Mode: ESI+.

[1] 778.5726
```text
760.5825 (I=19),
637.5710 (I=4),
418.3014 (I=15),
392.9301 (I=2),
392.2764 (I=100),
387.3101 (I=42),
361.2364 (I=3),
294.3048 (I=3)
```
Composition C45H81NO7P+; not identified further. This scan alone may not settle the call. RT 21.7 min.

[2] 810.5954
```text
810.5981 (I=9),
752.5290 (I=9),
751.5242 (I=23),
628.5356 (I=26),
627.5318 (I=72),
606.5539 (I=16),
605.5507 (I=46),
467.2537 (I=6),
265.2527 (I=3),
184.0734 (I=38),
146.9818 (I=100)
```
Composition C44H86NNaO8P+; not identified further. This scan alone may not settle the call. RT 21.9 min.
Peaks: 810.5981 = precursor | 751.5242 = C41H77NaO8P+ | 605.5507 = C39H73O4+ | 467.2537 = C23H41NaO6P+ | 146.9818 = C2H5NaO4P+

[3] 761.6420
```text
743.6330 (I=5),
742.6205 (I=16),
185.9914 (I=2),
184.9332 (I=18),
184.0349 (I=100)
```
Ion formula probably C43H88N2O6P+. What was isolated is the M+2 isotope of that ion. RT 21.8 min.

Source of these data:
Organism or sample type: Homo sapiens
Study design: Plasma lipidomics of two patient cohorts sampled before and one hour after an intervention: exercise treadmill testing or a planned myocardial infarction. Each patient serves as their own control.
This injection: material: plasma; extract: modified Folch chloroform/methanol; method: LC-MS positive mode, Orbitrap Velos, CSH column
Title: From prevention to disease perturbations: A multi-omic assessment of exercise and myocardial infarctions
